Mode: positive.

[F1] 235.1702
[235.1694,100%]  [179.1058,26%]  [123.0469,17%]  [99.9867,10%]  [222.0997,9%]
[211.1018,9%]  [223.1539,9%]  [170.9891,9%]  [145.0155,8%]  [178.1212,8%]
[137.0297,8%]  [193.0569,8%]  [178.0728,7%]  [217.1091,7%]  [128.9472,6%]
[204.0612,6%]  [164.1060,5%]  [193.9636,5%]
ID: Tentative composition C15H23O2+. A better scan would help confirm this. Eluted at 4.9 min.

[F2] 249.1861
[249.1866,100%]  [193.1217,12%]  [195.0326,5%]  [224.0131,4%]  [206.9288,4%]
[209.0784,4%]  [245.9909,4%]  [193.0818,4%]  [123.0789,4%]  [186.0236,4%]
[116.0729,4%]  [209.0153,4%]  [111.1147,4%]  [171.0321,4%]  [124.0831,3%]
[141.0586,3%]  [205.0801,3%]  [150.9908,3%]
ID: Tentative composition C16H25O2+. A better scan would help confirm this. Eluted at 5.0 min.

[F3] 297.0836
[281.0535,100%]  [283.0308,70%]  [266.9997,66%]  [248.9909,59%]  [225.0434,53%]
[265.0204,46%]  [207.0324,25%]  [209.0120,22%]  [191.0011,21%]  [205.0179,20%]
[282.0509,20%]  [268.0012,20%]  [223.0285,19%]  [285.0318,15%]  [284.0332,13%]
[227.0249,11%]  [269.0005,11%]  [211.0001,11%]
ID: Reads as siloxane background ion. A better scan would help confirm this. Confidence 0.93. Eluted at 5.0 min.

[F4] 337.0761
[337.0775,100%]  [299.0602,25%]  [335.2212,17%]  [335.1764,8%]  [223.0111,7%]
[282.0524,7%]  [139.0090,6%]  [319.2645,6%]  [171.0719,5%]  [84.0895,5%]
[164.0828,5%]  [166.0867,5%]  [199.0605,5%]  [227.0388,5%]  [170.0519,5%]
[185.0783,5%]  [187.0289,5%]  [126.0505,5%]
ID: No confident formula. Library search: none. Eluted at 5.0 min.

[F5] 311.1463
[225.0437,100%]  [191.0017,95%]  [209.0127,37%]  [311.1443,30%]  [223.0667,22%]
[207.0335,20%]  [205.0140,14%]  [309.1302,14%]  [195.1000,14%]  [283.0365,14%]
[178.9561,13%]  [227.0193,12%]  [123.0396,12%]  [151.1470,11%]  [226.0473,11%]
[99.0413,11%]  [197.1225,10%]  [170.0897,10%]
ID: Reads as siloxane background ion. A better scan would help confirm this. Confidence 0.91. Eluted at 5.1 min.

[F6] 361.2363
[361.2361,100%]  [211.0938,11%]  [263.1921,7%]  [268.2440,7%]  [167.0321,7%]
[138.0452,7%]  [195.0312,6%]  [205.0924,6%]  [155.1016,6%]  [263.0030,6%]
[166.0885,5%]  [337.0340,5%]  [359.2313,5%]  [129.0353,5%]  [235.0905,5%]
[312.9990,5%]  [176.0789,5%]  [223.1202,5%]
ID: Tentative composition C20H34NaO4+. Eluted at 5.1 min.

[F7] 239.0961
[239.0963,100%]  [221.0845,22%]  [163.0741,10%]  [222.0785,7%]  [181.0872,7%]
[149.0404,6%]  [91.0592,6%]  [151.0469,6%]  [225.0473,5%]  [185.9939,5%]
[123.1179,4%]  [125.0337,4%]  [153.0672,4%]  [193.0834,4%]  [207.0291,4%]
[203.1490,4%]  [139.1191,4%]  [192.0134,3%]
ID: Reads as siloxane background ion. A better scan would help confirm this. Confidence 0.93. Eluted at 5.2 min.

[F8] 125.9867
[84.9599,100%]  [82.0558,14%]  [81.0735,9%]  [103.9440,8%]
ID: Reads as inorganic or metal-containing ion. Confidence 0.65. Eluted at 5.2 min.

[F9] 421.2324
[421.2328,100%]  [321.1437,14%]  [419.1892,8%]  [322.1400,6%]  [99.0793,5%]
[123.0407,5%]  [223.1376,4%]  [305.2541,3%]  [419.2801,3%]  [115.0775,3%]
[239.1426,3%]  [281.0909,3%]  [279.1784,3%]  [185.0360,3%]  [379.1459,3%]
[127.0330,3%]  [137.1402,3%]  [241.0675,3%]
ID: Composition C18H39NaO7P+; not identified further. A better scan would help confirm this. Eluted at 5.2 min.

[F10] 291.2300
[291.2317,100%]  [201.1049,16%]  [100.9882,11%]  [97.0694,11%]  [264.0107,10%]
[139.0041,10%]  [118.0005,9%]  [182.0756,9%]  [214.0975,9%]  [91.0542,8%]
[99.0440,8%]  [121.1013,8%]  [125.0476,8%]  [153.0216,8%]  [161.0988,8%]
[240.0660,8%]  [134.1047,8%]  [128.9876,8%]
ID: Low-mass fragments fit 91.0542 C7H7+. No confident formula. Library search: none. Eluted at 5.3 min.

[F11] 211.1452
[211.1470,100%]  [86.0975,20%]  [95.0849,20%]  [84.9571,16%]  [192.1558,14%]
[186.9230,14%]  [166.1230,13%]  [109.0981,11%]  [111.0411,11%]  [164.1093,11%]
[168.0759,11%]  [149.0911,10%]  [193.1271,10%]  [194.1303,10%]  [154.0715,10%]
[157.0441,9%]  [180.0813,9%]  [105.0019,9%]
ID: Losses from the precursor: CH3NO to 166.1230. Low-mass fragments fit 95.0849 C7H11+, 86.0975 C5H12N+. No confident formula. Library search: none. Eluted at 5.3 min.

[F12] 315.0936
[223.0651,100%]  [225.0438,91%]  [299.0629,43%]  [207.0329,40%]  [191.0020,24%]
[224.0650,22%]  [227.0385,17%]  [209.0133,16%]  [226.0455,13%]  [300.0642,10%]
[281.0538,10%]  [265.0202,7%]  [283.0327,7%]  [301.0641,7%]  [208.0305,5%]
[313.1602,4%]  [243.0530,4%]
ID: Reads as siloxane background ion. Confidence 0.95. Eluted at 5.3 min.

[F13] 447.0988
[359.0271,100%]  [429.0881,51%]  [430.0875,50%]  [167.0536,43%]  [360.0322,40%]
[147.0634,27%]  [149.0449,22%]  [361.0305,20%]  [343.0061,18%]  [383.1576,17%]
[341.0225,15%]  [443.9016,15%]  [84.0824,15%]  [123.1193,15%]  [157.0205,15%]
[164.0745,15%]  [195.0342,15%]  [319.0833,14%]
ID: Reads as siloxane background ion. A better scan would help confirm this. Confidence 0.93. Eluted at 5.4 min.

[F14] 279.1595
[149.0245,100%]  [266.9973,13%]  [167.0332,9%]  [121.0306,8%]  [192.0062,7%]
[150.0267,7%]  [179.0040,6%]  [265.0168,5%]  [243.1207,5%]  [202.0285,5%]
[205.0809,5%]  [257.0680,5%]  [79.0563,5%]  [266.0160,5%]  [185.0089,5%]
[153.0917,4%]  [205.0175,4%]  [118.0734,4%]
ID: Ion C16H23O4+, likely [M+H]+ of C16H22O4; structure open. Class: Benzene and substituted derivatives. Confidence 0.84. Eluted at 5.4 min.
Peak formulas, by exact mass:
  m/z 149.0245 C8H5O3+
  m/z 153.0917 C9H13O2+
  m/z 167.0332 C8H7O4+

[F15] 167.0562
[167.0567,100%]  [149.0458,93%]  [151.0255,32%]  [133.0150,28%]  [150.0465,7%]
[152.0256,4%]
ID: Tentative composition C5H11O6+. This ion alone may not settle the call. Eluted at 5.4 min.

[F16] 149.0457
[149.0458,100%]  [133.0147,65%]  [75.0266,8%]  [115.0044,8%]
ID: Composition C5H9O5+; not identified further. A better scan would help confirm this. Eluted at 5.5 min.

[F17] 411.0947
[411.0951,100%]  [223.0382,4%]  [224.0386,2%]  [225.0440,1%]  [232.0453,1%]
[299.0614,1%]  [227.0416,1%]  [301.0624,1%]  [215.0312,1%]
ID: Tentative composition C20H15F3N2NaO3+. This ion alone may not settle the call. Confidence 0.78. Eluted at 5.5 min.
Peak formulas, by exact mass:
  m/z 301.0624 C18H11FNaO2+
  m/z 411.0951 precursor

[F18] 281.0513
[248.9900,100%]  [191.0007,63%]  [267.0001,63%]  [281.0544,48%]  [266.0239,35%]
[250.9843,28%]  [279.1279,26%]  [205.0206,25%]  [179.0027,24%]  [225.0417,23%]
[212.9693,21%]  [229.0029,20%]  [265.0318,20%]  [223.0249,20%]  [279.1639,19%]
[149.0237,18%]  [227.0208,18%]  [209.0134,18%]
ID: No confident formula. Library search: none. Eluted at 5.5 min.

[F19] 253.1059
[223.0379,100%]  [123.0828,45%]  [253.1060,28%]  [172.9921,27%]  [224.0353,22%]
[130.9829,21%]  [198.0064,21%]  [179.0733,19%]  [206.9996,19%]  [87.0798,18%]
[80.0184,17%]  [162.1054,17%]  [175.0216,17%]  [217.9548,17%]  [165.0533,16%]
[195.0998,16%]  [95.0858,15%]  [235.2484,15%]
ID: Tentative composition C13H17O5+. This spectrum alone may not be enough to confirm it. Some main peaks are unassigned, so the spectrum may be mixed. Eluted at 5.6 min.

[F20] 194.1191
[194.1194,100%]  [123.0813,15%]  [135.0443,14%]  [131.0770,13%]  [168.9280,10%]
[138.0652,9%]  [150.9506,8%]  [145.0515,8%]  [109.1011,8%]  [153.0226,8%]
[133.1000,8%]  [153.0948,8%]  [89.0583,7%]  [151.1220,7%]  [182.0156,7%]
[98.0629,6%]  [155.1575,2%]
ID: Tentative composition C11H16NO2+. A better scan would help confirm this. Eluted at 5.7 min.

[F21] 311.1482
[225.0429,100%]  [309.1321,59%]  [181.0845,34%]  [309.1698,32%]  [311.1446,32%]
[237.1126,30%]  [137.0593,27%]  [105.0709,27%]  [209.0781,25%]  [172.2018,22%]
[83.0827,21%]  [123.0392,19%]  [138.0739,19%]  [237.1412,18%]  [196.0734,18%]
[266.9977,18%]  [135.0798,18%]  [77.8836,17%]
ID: Tentative composition C14H24NaO6+. This spectrum alone may not be enough to confirm it. Some main peaks are unassigned, so the spectrum may be mixed. Eluted at 5.8 min.

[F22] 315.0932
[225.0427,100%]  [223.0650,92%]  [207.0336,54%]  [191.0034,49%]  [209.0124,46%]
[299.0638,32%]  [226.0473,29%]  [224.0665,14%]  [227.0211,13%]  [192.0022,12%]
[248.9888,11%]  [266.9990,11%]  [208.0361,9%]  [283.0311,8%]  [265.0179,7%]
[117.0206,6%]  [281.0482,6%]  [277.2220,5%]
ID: Reads as siloxane background ion. Confidence 0.95. Eluted at 5.8 min.

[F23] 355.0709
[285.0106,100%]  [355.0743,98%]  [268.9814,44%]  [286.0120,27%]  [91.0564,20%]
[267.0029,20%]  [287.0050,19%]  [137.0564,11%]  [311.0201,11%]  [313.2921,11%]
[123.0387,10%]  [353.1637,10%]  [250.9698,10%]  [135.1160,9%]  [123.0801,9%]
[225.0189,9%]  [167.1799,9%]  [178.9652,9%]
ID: No confident formula. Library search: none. Eluted at 5.9 min.

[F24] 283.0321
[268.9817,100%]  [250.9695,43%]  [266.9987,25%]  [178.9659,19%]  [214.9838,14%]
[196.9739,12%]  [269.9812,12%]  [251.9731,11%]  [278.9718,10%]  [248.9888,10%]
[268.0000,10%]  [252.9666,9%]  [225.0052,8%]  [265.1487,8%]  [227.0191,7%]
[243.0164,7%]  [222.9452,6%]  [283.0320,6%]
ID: Reads as inorganic or metal-containing ion. Confidence 0.80. Eluted at 5.9 min.

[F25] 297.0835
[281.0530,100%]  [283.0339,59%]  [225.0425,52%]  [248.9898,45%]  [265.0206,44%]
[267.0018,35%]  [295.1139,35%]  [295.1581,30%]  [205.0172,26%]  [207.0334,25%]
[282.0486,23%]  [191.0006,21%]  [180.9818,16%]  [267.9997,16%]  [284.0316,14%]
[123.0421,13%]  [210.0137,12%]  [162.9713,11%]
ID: Reads as siloxane background ion. A better scan would help confirm this. Confidence 0.93. Eluted at 6.0 min.

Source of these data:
Organism or sample type: Eggerthella lenta
Mass spectrometer: maXis
Preparation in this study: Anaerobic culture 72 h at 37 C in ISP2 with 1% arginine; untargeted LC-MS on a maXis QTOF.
Time: 72 h
Medium: ISP2 with 1% arginine
Strain: MR1n12
Setting: anaerobic, 37 C
Method: maXis
Title: UCSF E lenta cultures of 30 isolates
Keywords: culture
Accession: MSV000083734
